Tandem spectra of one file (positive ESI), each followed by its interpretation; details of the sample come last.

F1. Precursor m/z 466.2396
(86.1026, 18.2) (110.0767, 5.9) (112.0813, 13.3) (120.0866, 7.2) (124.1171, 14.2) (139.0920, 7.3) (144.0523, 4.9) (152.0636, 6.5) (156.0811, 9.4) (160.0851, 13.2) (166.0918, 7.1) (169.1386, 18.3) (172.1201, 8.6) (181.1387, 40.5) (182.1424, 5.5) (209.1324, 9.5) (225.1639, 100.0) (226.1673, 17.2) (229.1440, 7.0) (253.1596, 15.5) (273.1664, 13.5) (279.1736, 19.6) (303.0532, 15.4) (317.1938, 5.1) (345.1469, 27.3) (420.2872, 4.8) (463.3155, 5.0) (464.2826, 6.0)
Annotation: Likely formula C23H35N3O5S ([M+H]+, ion C23H36N3O5S+). Estimated probability 0.87. Retention time: 275 s.
Fragment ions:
  156.0811: C11H10N+
  166.0918: C6H16NO2S+
  225.1639: C17H21+
  229.1440: C12H21O4+

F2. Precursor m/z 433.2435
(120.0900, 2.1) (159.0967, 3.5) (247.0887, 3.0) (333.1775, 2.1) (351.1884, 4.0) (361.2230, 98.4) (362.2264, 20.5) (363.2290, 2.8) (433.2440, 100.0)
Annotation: Likely formula C19H38O9 ([M+Na]+, ion C19H38NaO9+). Class: Carboxylic acids and derivatives. Estimated probability 0.72. Retention time: 256 s.
Ranked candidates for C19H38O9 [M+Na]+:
  0.23 CCCCOCCOCCOCCOCCOCCOCCOCCC(=O)O
  0.77 not listed

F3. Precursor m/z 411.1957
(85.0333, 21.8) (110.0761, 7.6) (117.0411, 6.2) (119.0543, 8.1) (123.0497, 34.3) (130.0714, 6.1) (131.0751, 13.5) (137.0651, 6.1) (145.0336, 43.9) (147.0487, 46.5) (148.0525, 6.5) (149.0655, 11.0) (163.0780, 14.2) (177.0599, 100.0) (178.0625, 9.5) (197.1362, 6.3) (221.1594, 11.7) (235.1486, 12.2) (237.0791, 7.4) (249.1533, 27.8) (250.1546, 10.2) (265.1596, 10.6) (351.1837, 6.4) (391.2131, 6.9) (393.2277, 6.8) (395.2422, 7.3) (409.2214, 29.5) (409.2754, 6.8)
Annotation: Composition C23H27N2O5+; not identified further. A better scan would help confirm this. Retention time: 258 s.

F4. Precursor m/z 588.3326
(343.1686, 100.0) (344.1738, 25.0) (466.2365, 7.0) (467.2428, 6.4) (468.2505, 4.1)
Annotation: Candidate ion formulas, none certain: C29H51NO9P+ (87% of fragment height). Retention time: 271 s.

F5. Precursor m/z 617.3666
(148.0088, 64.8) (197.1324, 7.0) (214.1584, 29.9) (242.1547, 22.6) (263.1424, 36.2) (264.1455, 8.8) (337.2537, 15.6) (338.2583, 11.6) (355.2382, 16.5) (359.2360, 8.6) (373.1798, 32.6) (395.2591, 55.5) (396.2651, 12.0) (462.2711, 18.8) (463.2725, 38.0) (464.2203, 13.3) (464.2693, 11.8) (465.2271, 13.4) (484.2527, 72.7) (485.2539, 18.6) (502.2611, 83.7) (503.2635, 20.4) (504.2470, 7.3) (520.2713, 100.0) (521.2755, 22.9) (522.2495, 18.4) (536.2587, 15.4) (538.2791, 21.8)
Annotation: Likely formula C31H48N6O7 ([M+H]+, ion C31H49N6O7+). A better scan would help confirm this. Estimated probability 0.89. Retention time: 260 s.
Fragment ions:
  197.1324: C15H17+
  242.1547: C16H20NO+
  373.1798: C20H25N2O5+
  462.2711: C23H36N5O5+
  464.2203: C21H30N5O7+
  464.2693: C25H38NO7+
  504.2470: C24H34N5O7+

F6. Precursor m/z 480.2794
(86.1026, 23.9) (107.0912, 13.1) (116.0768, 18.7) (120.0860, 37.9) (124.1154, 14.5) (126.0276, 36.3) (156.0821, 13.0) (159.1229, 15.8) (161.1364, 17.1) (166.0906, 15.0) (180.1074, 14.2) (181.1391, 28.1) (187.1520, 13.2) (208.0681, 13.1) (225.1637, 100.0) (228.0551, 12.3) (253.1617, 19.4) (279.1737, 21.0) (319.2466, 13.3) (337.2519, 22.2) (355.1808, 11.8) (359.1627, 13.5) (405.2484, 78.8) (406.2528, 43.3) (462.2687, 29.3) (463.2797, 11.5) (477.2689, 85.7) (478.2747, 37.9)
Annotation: Composition C26H42NO5S+; not identified further. A better scan would help confirm this. Estimated probability 0.94. Retention time: 260 s.
Fragment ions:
  120.0860: C5H14NS+
  156.0821: C11H10N+
  161.1364: C9H21S+
  166.0906: C6H16NO2S+
  180.1074: C7H18NO2S+
  187.1520: C11H23S+
  225.1637: C17H21+
  337.2519: C24H33O+
  405.2484: C24H37O3S+ (C2H5NO2 lost)
  462.2687: C26H40NO4S+ (H2O lost)

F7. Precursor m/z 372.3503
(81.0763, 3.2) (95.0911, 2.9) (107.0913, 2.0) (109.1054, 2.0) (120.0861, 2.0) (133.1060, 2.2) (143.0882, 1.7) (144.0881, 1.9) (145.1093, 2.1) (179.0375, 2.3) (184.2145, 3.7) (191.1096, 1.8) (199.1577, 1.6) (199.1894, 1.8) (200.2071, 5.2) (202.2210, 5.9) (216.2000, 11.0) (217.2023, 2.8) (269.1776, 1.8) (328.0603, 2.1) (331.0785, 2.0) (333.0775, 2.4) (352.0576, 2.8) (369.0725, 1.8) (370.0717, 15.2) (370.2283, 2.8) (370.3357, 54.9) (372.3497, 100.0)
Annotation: Composition C22H46NO3+; not identified further. A better scan would help confirm this. Retention time: 262 s.

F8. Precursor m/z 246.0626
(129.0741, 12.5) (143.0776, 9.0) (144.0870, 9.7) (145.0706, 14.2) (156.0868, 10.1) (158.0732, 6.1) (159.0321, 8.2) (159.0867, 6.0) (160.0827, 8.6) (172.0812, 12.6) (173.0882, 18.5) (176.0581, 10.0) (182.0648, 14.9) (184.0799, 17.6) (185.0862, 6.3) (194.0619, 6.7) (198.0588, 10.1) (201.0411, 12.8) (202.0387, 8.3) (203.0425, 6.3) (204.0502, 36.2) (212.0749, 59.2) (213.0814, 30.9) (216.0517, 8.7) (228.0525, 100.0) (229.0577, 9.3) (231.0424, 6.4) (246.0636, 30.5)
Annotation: Precursor loses H2O to 228.0525, H2S to 212.0749, CH3NO to 201.0411, CH4S to 198.0588. Retention time: 264 s.

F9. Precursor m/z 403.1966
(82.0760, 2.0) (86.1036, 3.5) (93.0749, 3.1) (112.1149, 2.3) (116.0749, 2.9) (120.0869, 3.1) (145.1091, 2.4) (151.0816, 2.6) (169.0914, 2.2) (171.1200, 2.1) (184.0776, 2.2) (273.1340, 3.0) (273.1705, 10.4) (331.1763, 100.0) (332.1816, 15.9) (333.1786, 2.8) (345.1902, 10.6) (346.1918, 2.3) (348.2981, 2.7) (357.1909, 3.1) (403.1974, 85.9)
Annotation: Likely formula C17H32O9 ([M+Na]+, ion C17H32NaO9+). Estimated probability 0.80. Retention time: 258 s.
Ranked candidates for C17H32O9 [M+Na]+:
  0.21 C=CCOCCOCCOCCOCCOCCOCCOCC(=O)O
  0.13 C=COCCOCCOCCOCCOCCOCCOCCC(=O)O
  0.04 C=CC(=O)OCCOCCOCCOCCOCCOCCOCCO
  0.62 not listed

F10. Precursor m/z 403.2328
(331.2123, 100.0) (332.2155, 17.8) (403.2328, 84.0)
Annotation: Likely formula C18H36O8 ([M+Na]+, ion C18H36NaO8+). Estimated probability 0.85. Retention time: 267 s.
Ranked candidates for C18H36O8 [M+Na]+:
  0.30 CC(O)COC(C)COC(C)COC(C)COC(C)COCCC(=O)O
  0.12 CCC(C)COCCOCCOCCOCCOCCOCCC(=O)O
  0.03 CC(O)COC(C)COC(C)COC(C)COC(C)COC(C)C(=O)O (in silico)
  0.55 not listed

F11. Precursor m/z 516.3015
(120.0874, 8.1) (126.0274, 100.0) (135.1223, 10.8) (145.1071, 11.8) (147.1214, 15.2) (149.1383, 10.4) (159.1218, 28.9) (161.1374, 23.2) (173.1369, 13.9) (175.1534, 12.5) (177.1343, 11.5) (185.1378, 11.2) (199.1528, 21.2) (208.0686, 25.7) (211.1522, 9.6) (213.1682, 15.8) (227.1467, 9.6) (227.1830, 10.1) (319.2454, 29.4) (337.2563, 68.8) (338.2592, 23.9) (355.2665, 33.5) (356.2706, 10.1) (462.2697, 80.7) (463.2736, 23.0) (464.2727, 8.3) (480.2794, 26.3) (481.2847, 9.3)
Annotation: Composition C26H46NO7S+; not identified further. Estimated probability 1.00. Retention time: 254 s.
Fragment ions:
  147.1214: C8H19S+
  159.1218: C9H19S+
  161.1374: C9H21S+
  173.1369: C10H21S+
  185.1378: C11H21S+
  199.1528: C12H23S+
  211.1522: C13H23S+
  213.1682: C13H25S+
  227.1467: C13H23OS+
  227.1830: C14H27S+
  462.2697: C26H40NO4S+ (3 H2O lost)
  480.2794: C26H42NO5S+ (2 H2O lost)

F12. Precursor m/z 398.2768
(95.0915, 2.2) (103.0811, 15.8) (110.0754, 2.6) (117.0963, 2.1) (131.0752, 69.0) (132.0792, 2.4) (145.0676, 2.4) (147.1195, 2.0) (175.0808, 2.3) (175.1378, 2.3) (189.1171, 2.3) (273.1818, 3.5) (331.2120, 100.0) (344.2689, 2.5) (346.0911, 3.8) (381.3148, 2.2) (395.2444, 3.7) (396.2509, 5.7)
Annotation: Tentative composition C18H40NO8+. This ion alone may not settle the call. Estimated probability 0.81. Retention time: 268 s.
Fragment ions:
  331.2120: C17H31O6+ (CH9NO2 lost)

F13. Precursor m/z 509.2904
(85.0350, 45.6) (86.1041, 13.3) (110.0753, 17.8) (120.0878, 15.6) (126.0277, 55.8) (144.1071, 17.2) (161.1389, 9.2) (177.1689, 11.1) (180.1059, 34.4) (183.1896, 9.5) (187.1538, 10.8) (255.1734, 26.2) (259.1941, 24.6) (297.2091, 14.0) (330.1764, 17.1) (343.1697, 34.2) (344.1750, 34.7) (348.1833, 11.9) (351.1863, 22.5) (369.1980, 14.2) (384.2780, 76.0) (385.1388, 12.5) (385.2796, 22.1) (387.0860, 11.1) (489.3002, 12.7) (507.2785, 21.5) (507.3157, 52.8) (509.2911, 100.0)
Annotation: Likely formula C23H44N2O8S ([M+H]+, ion C23H45N2O8S+). Estimated probability 0.78. Retention time: 263 s.
Fragment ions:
  180.1059: C7H18NO2S+
  187.1538: C11H23S+
  255.1734: C13H23N2O3+
  297.2091: C17H29O4+
  330.1764: C16H28NO4S+
  348.1833: C16H30NO5S+
  351.1863: C16H31O6S+
  369.1980: C16H33O7S+
  384.2780: C21H38NO5+
  509.2911: C23H45N2O8S+ precursor
Ranked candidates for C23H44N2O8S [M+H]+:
  0.23 C[N+](C)(C)CC(CC(=O)[O-])OC(=O)CCCCCCCCCCCCC(=O)NCCS(=O)(=O)O (in silico)
  0.77 not listed

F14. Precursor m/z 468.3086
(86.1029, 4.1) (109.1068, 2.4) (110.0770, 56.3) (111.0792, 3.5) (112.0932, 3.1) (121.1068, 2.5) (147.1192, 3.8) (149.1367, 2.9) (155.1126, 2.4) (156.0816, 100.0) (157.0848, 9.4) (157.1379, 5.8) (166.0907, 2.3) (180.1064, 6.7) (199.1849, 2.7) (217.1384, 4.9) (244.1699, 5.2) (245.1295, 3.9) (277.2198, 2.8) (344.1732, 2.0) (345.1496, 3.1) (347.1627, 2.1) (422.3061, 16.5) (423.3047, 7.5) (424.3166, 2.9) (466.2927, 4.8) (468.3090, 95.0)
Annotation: Likely formula C24H41N3O6 ([M+H]+, ion C24H42N3O6+). A better scan would help confirm this. Estimated probability 0.74. Retention time: 259 s.
Fragment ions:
  156.0816: C11H10N+
  244.1699: C16H22NO+
  422.3061: C23H40N3O4+ (CH2O2 lost)
  468.3090: C24H42N3O6+ precursor

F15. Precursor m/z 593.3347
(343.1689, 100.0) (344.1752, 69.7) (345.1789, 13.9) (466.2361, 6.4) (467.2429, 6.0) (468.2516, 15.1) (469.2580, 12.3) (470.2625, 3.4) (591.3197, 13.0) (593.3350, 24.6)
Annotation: Likely formula C33H44N4O6 ([M+H]+, ion C33H45N4O6+). Class: Tetrapyrroles and derivatives. Estimated probability 0.88. Retention time: 262 s.
Fragment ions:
  466.2361: C26H32N3O5+
  467.2429: C28H35O6+
  468.2516: C26H34N3O5+
  469.2580: C28H37O6+
  593.3350: C33H45N4O6+ precursor
Ranked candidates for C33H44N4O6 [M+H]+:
  0.12 CCC1=C(C)C(=O)NC1CC1=NC(=Cc2[nH]c(CC3NC(=O)C(CC)C3C)c(C)c2CCC(=O)O)C(CCC(=O)O)=C1C (in silico)
  0.04 CCC=C(C)C(Cc1[nH]c(C=C2N=C(CC3NC(=O)C(C)=C3CC)C(C)=C2CCC(=O)O)c(CCC(=O)O)c1C)NC=O
  0.84 not listed

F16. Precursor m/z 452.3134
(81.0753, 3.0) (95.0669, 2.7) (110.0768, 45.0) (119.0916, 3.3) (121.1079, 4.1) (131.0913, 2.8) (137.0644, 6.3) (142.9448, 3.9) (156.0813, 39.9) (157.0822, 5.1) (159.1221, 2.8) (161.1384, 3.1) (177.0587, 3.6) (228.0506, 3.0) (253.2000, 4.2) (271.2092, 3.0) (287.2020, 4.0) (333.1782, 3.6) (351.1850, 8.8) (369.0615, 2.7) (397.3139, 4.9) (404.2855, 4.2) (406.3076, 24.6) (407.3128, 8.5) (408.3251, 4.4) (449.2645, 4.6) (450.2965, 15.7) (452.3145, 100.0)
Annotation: Tentative composition C24H42N3O5+. Retention time: 272 s.

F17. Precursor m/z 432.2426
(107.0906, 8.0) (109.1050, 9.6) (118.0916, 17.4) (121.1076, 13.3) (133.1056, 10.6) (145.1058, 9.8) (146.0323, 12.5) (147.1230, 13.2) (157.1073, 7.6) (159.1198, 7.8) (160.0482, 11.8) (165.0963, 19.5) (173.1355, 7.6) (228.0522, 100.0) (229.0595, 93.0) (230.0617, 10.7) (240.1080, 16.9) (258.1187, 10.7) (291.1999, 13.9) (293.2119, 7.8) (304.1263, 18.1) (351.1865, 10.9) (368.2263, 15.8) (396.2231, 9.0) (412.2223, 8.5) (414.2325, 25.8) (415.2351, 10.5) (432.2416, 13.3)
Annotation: Precursor loses H2O to 414.2325, CH2O2 + H2O to 368.2263. Retention time: 278 s.

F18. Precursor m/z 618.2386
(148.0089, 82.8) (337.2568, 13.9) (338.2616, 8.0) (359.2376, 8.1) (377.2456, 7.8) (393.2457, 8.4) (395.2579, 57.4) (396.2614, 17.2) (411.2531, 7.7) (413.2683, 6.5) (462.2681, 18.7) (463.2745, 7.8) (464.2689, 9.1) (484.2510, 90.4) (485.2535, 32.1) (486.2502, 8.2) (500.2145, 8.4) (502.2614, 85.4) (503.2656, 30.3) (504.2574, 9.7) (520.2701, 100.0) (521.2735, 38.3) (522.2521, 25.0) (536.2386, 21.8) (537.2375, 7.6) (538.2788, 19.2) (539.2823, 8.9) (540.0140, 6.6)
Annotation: Composition C26H45NNaO10S2+; not identified further. Class: Steroids and steroid derivatives. Estimated probability 0.99. Retention time: 254 s.

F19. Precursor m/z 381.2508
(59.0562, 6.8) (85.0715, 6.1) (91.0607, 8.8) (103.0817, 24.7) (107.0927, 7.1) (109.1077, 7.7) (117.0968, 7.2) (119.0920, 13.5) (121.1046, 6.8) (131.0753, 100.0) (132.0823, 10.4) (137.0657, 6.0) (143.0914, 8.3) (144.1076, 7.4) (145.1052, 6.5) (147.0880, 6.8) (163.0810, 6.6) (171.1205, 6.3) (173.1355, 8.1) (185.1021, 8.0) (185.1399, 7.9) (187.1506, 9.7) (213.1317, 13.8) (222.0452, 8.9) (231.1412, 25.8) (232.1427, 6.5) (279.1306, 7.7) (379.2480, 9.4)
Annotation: Tentative composition C18H37O8+. This ion alone may not settle the call. Some main peaks are unassigned, so the spectrum may be mixed. Retention time: 269 s.

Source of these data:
Organism or sample type: Mus musculus
Acquired on: impact
Study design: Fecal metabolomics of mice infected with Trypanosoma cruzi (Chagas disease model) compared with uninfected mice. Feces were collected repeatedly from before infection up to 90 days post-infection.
Latitude and longitude as deposited: 32.84 N, 117.26 W
Treatment: uninfected control
Infection phase: post
Health: healthy
Extract: 50% methanol
Material: feces
Method: LC-MS C18 positive ESI, maXis Impact
Time: day 14 post-infection
Keywords: Chagas, fecal, Trypanosoma cruzi
